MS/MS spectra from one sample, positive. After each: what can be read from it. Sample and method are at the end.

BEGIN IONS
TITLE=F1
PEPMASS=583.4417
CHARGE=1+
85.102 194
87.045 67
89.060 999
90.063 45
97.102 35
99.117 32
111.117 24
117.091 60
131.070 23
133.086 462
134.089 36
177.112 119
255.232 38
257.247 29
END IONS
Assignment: Likely Polidocanol, CCCCCCCCCCCCOCCOCCOCCOCCOCCOCCOCCOCCOCCO or a close isomer (C30H62O10, [M+H]+). Class: Organooxygen compounds. Retention 5.5 min.
Structure candidates for C30H62O10 [M+H]+, most likely first: 83% Polidocanol, CCCCCCCCCCCCOCCOCCOCCOCCOCCOCCOCCOCCOCCO | 17% not listed
Assigned peaks: m/z 85.102 C6H13+ | m/z 87.045 C4H7O2+ | m/z 89.060 C4H9O2+ | m/z 117.091 C6H13O2+ | m/z 133.086 C6H13O3+ | m/z 177.112 C8H17O4+

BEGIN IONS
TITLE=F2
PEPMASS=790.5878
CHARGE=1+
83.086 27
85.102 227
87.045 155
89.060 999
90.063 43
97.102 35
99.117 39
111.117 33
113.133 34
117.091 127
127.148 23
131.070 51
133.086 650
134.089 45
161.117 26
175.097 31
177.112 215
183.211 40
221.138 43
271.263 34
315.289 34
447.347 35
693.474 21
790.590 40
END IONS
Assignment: Likely formula C39H80O14 ([M+NH4]+, ion C39H84NO14+). Retention 5.5 min.
Structure candidates for C39H80O14 [M+NH4]+, most likely first: 45% CCCCCCCCCCCCCOCCOCCOCCOCCOCCOCCOCCOCCOCCOCCOCCOCCOCCO | 5% CC(C)CCCCCCCCCCOCCOCCOCCOCCOCCOCCOCCOCCOCCOCCOCCOCCOCCO | 50% not listed
Assigned peaks: m/z 85.102 C6H13+ | m/z 87.045 C4H7O2+ | m/z 89.060 C4H9O2+ | m/z 117.091 C6H13O2+ | m/z 131.070 C6H11O3+ | m/z 133.086 C6H13O3+ | m/z 177.112 C8H17O4+ | m/z 221.138 C10H21O5+ | m/z 790.590 C39H84NO14+ (precursor)

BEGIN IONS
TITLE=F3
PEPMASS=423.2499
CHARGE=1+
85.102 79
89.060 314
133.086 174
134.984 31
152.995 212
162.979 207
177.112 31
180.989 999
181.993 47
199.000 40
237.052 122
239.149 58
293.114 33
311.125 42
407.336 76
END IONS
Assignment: Likely dibutyl 2-dibutoxyphosphorylbutanedioate, CCCCOC(=O)CC(C(=O)OCCCC)P(=O)(OCCCC)OCCCC (C20H39O7P, [M+H]+). Retention 5.5 min.
Structure candidates for C20H39O7P [M+H]+, most likely first: 73% dibutyl 2-dibutoxyphosphorylbutanedioate, CCCCOC(=O)CC(C(=O)OCCCC)P(=O)(OCCCC)OCCCC | 27% not listed
Assigned peaks: m/z 85.102 C6H13+ | m/z 89.060 C4H9O2+ | m/z 133.086 C6H13O3+ | m/z 152.995 C3H6O5P+ | m/z 162.979 C4H4O5P+ | m/z 180.989 C4H6O6P+ | m/z 237.052 C8H14O6P+ | m/z 311.125 C12H24O7P+

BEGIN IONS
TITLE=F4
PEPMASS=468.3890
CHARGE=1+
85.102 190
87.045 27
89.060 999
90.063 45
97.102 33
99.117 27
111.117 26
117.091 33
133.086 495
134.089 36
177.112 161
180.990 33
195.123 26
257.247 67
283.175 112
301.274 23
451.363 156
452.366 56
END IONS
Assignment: Likely formula C24H50O7 ([M+NH4]+, ion C24H54NO7+). Retention 5.5 min.
Structure candidates for C24H50O7 [M+NH4]+, most likely first: 24% Hexaethylene glycol monododecyl ether, CCCCCCCCCCCCOCCOCCOCCOCCOCCOCCO | 5% CCCCCCCCCCC(C)OCCOCCOCCOCCOCCOCCO (in silico) | 71% not listed
Assigned peaks: m/z 85.102 C6H13+ | m/z 257.247 C16H33O2+ | m/z 283.175 C12H27O7+ | m/z 451.363 C24H51O7+ (loss of NH3)

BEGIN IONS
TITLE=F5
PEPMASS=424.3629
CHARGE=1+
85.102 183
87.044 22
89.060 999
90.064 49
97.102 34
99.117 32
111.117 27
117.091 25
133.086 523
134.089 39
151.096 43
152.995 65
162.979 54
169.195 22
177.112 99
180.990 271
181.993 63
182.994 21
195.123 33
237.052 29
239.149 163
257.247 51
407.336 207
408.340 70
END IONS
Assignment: [M+NH4]+ of C22H46O6; a weak lead is Laureth-5, CCCCCCCCCCCCOCCOCCOCCOCCOCCO or something close to it. Retention 5.5 min.
Structure candidates for C22H46O6 [M+NH4]+, most likely first: 58% Laureth-5, CCCCCCCCCCCCOCCOCCOCCOCCOCCO | 42% not listed
Assigned peaks: m/z 85.102 C6H13+ | m/z 151.096 C6H15O4+ | m/z 239.149 C10H23O6+ | m/z 407.336 C22H47O6+ (loss of NH3)

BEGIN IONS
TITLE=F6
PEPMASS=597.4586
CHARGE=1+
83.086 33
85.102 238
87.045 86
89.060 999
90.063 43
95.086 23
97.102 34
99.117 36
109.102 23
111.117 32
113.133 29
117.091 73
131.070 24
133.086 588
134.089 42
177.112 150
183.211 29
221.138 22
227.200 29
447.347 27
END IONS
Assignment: Ion formula probably C31H65O10+. Class: Organooxygen compounds. This scan alone may not settle the call. Retention 5.6 min.
Assigned peaks: m/z 85.102 C6H13+ | m/z 87.045 C4H7O2+ | m/z 89.060 C4H9O2+ | m/z 117.091 C6H13O2+ | m/z 133.086 C6H13O3+ | m/z 177.112 C8H17O4+

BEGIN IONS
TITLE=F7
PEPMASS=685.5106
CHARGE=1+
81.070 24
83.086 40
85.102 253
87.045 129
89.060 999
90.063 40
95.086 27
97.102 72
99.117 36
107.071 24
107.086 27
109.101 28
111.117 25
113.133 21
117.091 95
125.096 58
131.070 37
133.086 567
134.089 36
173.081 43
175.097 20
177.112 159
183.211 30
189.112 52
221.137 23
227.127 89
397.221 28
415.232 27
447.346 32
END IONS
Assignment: Likely formula C35H72O12 ([M+H]+, ion C35H73O12+). Class: Organooxygen compounds. This scan alone may not settle the call. Retention 5.6 min.
Structure candidates for C35H72O12 [M+H]+, most likely first: 30% CCCCCCCCCCCCCOCCOCCOCCOCCOCCOCCOCCOCCOCCOCCOCCO | 7% CC(C)CCCCCCCCCCOCCOCCOCCOCCOCCOCCOCCOCCOCCOCCOCCO | 63% not listed
Assigned peaks: m/z 83.086 C6H11+ | m/z 85.102 C6H13+ | m/z 87.045 C4H7O2+ | m/z 89.060 C4H9O2+ | m/z 97.102 C7H13+ | m/z 117.091 C6H13O2+ | m/z 133.086 C6H13O3+ | m/z 173.081 C8H13O4+ | m/z 177.112 C8H17O4+ | m/z 189.112 C9H17O4+ | m/z 227.127 C12H19O4+

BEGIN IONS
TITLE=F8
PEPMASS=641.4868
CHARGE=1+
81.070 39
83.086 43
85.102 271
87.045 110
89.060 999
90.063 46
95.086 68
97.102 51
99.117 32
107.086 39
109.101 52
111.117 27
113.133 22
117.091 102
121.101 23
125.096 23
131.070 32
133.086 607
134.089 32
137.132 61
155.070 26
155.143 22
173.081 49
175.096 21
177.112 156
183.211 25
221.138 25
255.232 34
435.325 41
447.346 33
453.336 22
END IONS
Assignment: Ion formula probably C33H69O11+. This scan alone may not settle the call. Retention 5.6 min.
Structure candidates for C33H68O11 [M+H]+, most likely first: 10% C13-Alcohol-10-ethoxylate, CCCCCCCCCCCCCOCCOCCOCCOCCOCCOCCOCCOCCOCCOCCO | 90% not listed
Assigned peaks: m/z 83.086 C6H11+ | m/z 85.102 C6H13+ | m/z 87.045 C4H7O2+ | m/z 89.060 C4H9O2+ | m/z 95.086 C7H11+ | m/z 97.102 C7H13+ | m/z 109.101 C8H13+ | m/z 117.091 C6H13O2+ | m/z 133.086 C6H13O3+ | m/z 137.132 C10H17+ | m/z 173.081 C8H13O4+ | m/z 177.112 C8H17O4+

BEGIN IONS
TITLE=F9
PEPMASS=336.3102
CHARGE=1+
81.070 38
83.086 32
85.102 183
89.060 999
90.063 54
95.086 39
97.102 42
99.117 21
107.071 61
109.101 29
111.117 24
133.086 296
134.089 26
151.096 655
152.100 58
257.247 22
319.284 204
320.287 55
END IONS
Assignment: Likely Triethylene Glycol Monododecyl Ether, CCCCCCCCCCCCOCCOCCOCCO or a close isomer (C18H38O4, [M+NH4]+). Retention 5.6 min.
Structure candidates for C18H38O4 [M+NH4]+, most likely first: 72% Triethylene Glycol Monododecyl Ether, CCCCCCCCCCCCOCCOCCOCCO | 6% 2-[2-[2-(10-methylundecoxy)ethoxy]ethoxy]ethanol, CC(C)CCCCCCCCCOCCOCCOCCO | 5% 2-[2-[2-(3-methylundecoxy)ethoxy]ethoxy]ethanol, CCCCCCCCC(C)CCOCCOCCOCCO | 4% 2-[2-[2-(9-methylundecoxy)ethoxy]ethoxy]ethanol, CCC(C)CCCCCCCCOCCOCCOCCO | 3% 2-[2-[2-(5-methylundecoxy)ethoxy]ethoxy]ethanol, CCCCCCC(C)CCCCOCCOCCOCCO | 10% not listed
Assigned peaks: m/z 85.102 C6H13+ | m/z 97.102 C7H13+ | m/z 107.071 C4H11O3+ | m/z 151.096 C6H15O4+ | m/z 319.284 C18H39O4+ (loss of NH3)

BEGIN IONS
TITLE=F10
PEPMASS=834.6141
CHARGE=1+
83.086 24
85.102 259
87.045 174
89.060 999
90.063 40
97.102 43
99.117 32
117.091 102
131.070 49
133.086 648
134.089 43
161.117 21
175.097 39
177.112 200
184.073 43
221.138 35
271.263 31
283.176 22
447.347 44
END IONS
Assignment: [M+NH4]+ of C41H84O15; a weak lead is CCCCCCCCCCCCCOCCOCCOCCOCCOCCOCCOCCOCCOCCOCCOCCOCCOCCOCCO or something close to it. Class: Organooxygen compounds. Retention 5.6 min.
Structure candidates for C41H84O15 [M+NH4]+, most likely first: 37% CCCCCCCCCCCCCOCCOCCOCCOCCOCCOCCOCCOCCOCCOCCOCCOCCOCCOCCO | 5% CC(C)CCCCCCCCCCOCCOCCOCCOCCOCCOCCOCCOCCOCCOCCOCCOCCOCCOCCO | 58% not listed
Assigned peaks: m/z 85.102 C6H13+ | m/z 87.045 C4H7O2+ | m/z 89.060 C4H9O2+ | m/z 97.102 C7H13+ | m/z 117.091 C6H13O2+ | m/z 131.070 C6H11O3+ | m/z 133.086 C6H13O3+ | m/z 177.112 C8H17O4+ | m/z 447.347 C28H47O4+

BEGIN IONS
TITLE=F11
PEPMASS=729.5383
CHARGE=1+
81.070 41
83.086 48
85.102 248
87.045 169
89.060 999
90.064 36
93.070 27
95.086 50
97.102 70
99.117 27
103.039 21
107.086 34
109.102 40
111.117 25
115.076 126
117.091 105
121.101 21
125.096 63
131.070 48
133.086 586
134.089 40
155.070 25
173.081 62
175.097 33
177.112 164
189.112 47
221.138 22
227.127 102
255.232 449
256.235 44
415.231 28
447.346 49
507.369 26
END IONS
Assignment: Fragments with one fitting formula: 117.091 C6H13O2+, 115.076 C6H11O2+, 97.102 C7H13+, 89.060 C4H9O2+, 87.045 C4H7O2+, 85.102 C6H13+. Commonly read as 89.060 (polyethylene glycol unit), though other structures fit. Retention 5.6 min.

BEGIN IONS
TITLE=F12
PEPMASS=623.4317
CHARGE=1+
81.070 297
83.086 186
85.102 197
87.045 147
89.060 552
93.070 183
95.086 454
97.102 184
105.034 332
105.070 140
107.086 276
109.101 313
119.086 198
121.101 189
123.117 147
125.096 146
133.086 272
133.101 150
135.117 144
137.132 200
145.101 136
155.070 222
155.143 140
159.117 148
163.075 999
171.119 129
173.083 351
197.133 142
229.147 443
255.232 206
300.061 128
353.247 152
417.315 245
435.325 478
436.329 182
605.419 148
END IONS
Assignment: Composition C39H59O6+; not identified further. This scan alone may not settle the call. Retention 5.6 min.
Assigned peaks: m/z 81.070 C6H9+ | m/z 83.086 C6H11+ | m/z 85.102 C6H13+ | m/z 87.045 C4H7O2+ | m/z 93.070 C7H9+ | m/z 95.086 C7H11+ | m/z 97.102 C7H13+ | m/z 105.034 C7H5O+ | m/z 105.070 C8H9+ | m/z 107.086 C8H11+ | m/z 109.101 C8H13+ | m/z 119.086 C9H11+ | m/z 121.101 C9H13+ | m/z 123.117 C9H15+ | m/z 133.101 C10H13+ | m/z 135.117 C10H15+ | m/z 137.132 C10H17+ | m/z 145.101 C11H13+ | m/z 155.070 C8H11O3+ | m/z 155.143 C10H19O+ | m/z 159.117 C12H15+ | m/z 163.075 C10H11O2+ | m/z 197.133 C15H17+ | m/z 255.232 C16H31O2+ | m/z 300.061 C16H12O6+• | m/z 353.247 C24H33O2+ | m/z 417.315 C30H41O+ | m/z 435.325 C30H43O2+ | m/z 605.419 C39H57O5+ (loss of H2O)

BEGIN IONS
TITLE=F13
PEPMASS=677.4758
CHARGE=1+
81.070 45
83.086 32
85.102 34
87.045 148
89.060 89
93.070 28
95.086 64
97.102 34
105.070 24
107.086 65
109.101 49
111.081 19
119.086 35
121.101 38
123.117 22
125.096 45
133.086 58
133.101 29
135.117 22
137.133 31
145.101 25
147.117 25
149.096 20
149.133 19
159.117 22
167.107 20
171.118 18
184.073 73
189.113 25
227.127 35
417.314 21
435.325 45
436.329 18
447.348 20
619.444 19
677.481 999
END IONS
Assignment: Fragments with one fitting formula: 171.118 C13H15+, 159.117 C12H15+, 149.133 C11H17+, 147.117 C11H15+, 145.101 C11H13+, 137.133 C10H17+, 135.117 C10H15+, 133.101 C10H13+, 123.117 C9H15+, 121.101 C9H13+, 119.086 C9H11+, 111.081 C7H11O+, 109.101 C8H13+, 107.086 C8H11+, 105.070 C8H9+, 97.102 C7H13+, 95.086 C7H11+, 93.070 C7H9+, 89.060 C4H9O2+, 87.045 C4H7O2+, 85.102 C6H13+, 83.086 C6H11+, 81.070 C6H9+. Commonly read as 89.060 (polyethylene glycol unit), though other structures fit. Retention 5.6 min.

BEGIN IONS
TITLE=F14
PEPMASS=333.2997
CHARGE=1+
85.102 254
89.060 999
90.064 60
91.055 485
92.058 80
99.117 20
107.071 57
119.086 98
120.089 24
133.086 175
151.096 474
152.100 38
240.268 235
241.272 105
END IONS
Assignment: [M+H]+ of C19H40O4; a weak lead is 2-[2-(2-tridecoxyethoxy)ethoxy]ethanol, CCCCCCCCCCCCCOCCOCCOCCO or something close to it. Retention 5.6 min.
Structure candidates for C19H40O4 [M+H]+, most likely first: 62% 2-[2-(2-tridecoxyethoxy)ethoxy]ethanol, CCCCCCCCCCCCCOCCOCCOCCO | 4% 2-[2-[2-(11-methyldodecoxy)ethoxy]ethoxy]ethanol, CC(C)CCCCCCCCCCOCCOCCOCCO | 34% not listed
Assigned peaks: m/z 85.102 C6H13+ | m/z 91.055 C7H7+ | m/z 107.071 C4H11O3+ | m/z 119.086 C9H11+ | m/z 151.096 C6H15O4+

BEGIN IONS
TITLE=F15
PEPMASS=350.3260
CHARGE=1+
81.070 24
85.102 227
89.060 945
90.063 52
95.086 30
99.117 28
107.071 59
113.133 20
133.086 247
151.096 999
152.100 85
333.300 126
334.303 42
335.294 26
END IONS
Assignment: [M+NH4]+ of C19H40O4; a weak lead is 2-[2-(2-tridecoxyethoxy)ethoxy]ethanol, CCCCCCCCCCCCCOCCOCCOCCO or something close to it. Retention 5.6 min.
Structure candidates for C19H40O4 [M+NH4]+, most likely first: 56% 2-[2-(2-tridecoxyethoxy)ethoxy]ethanol, CCCCCCCCCCCCCOCCOCCOCCO | 7% 2-[2-[2-(11-methyldodecoxy)ethoxy]ethoxy]ethanol, CC(C)CCCCCCCCCCOCCOCCOCCO | 37% not listed
Assigned peaks: m/z 85.102 C6H13+ | m/z 107.071 C4H11O3+ | m/z 151.096 C6H15O4+ | m/z 333.300 C19H41O4+ (loss of NH3)

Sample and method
Source given for the study: environmental samples
MS platform: Q-Exactive
Preparation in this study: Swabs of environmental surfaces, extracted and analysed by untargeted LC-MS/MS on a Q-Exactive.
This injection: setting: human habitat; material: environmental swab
Project: MS Human Habitat Group 2
